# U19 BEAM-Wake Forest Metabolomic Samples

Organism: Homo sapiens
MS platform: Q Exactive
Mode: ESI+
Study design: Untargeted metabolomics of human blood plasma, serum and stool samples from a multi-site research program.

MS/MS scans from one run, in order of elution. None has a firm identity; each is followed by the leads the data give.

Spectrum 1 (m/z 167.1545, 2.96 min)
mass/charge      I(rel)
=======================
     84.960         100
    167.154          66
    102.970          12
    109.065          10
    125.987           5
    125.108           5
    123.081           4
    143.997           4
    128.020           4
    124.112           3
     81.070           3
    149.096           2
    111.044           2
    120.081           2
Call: Ion formula probably C10H19N2+. The call may need more than this one scan. Some main peaks are unassigned, so the spectrum may be mixed.

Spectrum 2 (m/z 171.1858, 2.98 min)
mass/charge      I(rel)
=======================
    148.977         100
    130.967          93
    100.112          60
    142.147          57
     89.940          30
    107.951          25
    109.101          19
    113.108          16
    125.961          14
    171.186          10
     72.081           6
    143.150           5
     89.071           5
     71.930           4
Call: The ion is C10H23N2+. A better scan would help confirm this. Some main peaks are unassigned, so the spectrum may be mixed.

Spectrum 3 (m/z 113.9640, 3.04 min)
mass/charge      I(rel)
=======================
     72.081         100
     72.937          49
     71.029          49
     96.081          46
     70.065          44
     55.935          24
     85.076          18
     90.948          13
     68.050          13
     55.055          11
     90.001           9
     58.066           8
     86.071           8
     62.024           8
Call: Likely iron adduct ion: FeC2H4NO+. A better scan would help confirm this.

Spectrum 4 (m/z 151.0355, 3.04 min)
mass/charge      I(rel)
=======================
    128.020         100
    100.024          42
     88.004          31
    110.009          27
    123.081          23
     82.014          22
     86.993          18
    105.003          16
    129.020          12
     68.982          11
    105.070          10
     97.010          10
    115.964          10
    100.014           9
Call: Likely magnesium adduct ion: MgC5H7N2O2+. A better scan would help confirm this.

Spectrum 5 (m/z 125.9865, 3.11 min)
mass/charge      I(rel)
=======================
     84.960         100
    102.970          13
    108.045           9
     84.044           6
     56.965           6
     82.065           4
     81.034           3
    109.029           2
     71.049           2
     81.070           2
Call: Likely calcium adduct ion: CaC3H4NO2+.

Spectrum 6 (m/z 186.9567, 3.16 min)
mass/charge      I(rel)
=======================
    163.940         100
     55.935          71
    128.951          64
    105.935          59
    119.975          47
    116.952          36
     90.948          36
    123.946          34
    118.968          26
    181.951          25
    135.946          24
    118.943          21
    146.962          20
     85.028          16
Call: Likely inorganic or metal-containing ion.

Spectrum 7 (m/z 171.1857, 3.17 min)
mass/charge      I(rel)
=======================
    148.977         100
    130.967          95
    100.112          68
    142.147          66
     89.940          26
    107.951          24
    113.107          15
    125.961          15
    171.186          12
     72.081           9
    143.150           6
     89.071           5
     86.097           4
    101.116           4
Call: The ion is C10H23N2+. A better scan would help confirm this. Some main peaks are unassigned, so the spectrum may be mixed.

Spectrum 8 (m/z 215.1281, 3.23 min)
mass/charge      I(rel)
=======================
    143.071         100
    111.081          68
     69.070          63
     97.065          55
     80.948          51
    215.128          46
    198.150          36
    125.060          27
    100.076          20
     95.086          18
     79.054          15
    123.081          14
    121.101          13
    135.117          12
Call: Ion C11H19O4+, likely [M+H]+ of C11H18O4; structure open.
Assigned peaks: m/z 69.070 C5H9+ | m/z 79.054 C6H7+ | m/z 95.086 C7H11+ | m/z 97.065 C6H9O+ | m/z 111.081 C7H11O+ | m/z 121.101 C9H13+ | m/z 123.081 C8H11O+ | m/z 125.060 C7H9O2+ | m/z 135.117 C10H15+ | m/z 143.071 C7H11O3+ | m/z 215.128 precursor

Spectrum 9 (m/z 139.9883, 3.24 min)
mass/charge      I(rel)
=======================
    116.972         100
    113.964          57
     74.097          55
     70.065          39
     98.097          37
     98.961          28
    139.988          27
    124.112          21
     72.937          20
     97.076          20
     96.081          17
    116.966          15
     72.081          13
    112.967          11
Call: Likely inorganic or metal-containing ion.

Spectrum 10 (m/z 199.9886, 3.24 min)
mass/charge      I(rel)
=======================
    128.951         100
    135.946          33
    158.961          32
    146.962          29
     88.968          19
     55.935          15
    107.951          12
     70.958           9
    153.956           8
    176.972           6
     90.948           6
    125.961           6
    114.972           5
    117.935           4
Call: Likely inorganic or metal-containing ion.

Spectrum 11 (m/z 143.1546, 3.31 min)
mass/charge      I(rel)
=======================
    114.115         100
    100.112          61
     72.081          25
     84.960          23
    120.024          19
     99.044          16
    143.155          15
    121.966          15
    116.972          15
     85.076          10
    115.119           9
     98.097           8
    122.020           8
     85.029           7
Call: Ion C8H19N2+, likely [M+H]+ of C8H18N2; structure open.
Assigned peaks: m/z 72.081 C4H10N+ | m/z 85.076 C4H9N2+ | m/z 98.097 C6H12N+ | m/z 100.112 C6H14N+ | m/z 143.155 precursor

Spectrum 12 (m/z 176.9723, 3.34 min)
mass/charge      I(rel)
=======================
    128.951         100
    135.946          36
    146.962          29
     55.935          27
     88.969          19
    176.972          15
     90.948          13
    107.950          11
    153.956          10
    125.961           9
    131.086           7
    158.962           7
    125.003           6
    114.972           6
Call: Likely inorganic or metal-containing ion.

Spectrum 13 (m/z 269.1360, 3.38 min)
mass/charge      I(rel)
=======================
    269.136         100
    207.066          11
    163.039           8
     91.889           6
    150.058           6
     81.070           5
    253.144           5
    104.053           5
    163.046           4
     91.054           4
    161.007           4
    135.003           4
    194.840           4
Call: The ion is C12H22NaO5+. This ion alone may not settle the call.

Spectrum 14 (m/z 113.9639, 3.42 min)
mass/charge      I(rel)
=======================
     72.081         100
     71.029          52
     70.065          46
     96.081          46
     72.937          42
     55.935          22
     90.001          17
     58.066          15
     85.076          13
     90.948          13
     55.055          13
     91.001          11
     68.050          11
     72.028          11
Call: Likely iron adduct ion: FeC2H4NO+. A better scan would help confirm this.

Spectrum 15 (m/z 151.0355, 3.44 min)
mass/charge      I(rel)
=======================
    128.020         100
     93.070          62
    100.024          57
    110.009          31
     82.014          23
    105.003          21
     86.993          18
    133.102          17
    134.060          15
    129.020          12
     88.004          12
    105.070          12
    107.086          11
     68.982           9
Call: Likely magnesium adduct ion: MgC5H7N2O2+.

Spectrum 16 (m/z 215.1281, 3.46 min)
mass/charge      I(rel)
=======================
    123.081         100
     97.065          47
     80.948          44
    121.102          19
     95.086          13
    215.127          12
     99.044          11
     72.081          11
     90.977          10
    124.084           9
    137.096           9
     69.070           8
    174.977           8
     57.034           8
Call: Ion C11H19O4+, likely [M+H]+ of C11H18O4; structure open.
Possible structures for C11H18O4 [M+H]+ (probability): COC1OC2(C)CC3CCCCC31OO2 (0.13) | something else (0.87)
Assigned peaks: m/z 57.034 C3H5O+ | m/z 69.070 C5H9+ | m/z 95.086 C7H11+ | m/z 97.065 C6H9O+ | m/z 99.044 C5H7O2+ | m/z 121.102 C9H13+ | m/z 123.081 C8H11O+ | m/z 137.096 C9H13O+ | m/z 215.127 precursor

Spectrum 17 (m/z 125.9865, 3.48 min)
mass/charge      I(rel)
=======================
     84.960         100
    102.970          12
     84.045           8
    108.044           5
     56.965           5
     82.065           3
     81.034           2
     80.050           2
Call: Likely calcium adduct ion: CaC3H4NO2+.

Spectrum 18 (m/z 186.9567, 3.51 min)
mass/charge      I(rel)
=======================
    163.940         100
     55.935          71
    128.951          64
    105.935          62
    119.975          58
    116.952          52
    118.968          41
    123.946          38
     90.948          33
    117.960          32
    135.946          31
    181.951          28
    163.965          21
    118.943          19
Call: Likely inorganic or metal-containing ion.

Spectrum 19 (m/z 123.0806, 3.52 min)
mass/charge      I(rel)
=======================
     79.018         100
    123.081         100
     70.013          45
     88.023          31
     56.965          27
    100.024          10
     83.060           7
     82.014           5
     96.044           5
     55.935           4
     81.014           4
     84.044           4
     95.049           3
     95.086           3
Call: Ion C8H11O+, likely [M+H]+ of C8H10O; structure open.

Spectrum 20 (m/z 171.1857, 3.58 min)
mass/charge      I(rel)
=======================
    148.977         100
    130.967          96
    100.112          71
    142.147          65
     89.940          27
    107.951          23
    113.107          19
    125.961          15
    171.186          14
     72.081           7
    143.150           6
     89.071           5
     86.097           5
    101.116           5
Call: The ion is C10H23N2+. A better scan would help confirm this. Some main peaks are unassigned, so the spectrum may be mixed.

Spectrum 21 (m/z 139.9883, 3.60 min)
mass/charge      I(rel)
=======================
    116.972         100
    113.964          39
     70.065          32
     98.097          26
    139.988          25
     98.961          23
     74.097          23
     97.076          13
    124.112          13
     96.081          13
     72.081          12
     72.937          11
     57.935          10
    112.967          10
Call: Likely inorganic or metal-containing ion.

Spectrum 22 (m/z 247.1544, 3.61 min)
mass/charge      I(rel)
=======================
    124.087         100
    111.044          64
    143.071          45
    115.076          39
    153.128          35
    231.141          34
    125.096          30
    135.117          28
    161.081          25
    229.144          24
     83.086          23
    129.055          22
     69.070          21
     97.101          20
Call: Ion formula probably C12H23O5+.
Possible structures for C12H22O5 [M+H]+ (probability): CC1CCCC2(O1)OC(CCO)CC(O)C2O (0.22) | 6-O-(5-hydroxypentyl) 1-O-methyl hexanedioate, COC(=O)CCCCC(=O)OCCCCCO (0.07) | something else (0.71)
Assigned peaks: m/z 69.070 C5H9+ | m/z 83.086 C6H11+ | m/z 97.101 C7H13+ | m/z 111.044 C6H7O2+ | m/z 115.076 C6H11O2+ | m/z 125.096 C8H13O+ | m/z 129.055 C6H9O3+ | m/z 135.117 C10H15+ | m/z 143.071 C7H11O3+ | m/z 153.128 C10H17O+ | m/z 161.081 C7H13O4+ | m/z 229.144 C12H21O4+

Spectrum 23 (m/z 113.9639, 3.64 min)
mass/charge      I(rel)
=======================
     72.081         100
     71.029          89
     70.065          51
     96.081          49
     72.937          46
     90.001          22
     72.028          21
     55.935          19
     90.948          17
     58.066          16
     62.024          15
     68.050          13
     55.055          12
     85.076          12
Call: Formula: undetermined. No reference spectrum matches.

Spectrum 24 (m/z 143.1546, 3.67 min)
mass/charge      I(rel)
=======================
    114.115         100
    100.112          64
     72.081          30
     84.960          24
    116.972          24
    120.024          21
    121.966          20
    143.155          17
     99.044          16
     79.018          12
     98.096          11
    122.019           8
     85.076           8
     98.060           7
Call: Ion C8H19N2+, likely [M+H]+ of C8H18N2; structure open.
Assigned peaks: m/z 72.081 C4H10N+ | m/z 85.076 C4H9N2+ | m/z 98.096 C6H12N+ | m/z 100.112 C6H14N+ | m/z 143.155 precursor

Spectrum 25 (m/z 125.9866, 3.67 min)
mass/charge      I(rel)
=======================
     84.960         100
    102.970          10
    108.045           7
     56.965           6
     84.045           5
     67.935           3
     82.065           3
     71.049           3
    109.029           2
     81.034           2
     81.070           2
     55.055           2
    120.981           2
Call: Likely calcium adduct ion: CaC3H4NO2+.

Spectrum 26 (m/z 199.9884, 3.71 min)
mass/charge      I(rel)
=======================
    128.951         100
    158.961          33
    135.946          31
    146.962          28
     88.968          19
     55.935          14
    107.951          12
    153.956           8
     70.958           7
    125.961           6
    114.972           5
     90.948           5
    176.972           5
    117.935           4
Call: Likely inorganic or metal-containing ion.

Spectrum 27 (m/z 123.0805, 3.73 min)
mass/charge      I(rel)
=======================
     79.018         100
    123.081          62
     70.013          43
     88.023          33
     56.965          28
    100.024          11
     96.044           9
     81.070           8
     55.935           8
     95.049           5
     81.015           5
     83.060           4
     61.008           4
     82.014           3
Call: Ion C8H11O+, likely [M+H]+ of C8H10O; structure open.

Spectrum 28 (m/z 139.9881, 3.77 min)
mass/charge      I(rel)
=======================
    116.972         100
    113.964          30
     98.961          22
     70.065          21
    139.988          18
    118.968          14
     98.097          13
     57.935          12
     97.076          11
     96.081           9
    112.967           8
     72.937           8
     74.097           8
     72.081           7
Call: Likely inorganic or metal-containing ion.

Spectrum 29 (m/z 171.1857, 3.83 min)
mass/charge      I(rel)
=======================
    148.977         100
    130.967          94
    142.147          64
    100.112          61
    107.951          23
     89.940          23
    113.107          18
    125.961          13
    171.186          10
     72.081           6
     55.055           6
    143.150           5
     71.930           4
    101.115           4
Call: The ion is C10H23N2+. A better scan would help confirm this. Some main peaks are unassigned, so the spectrum may be mixed.
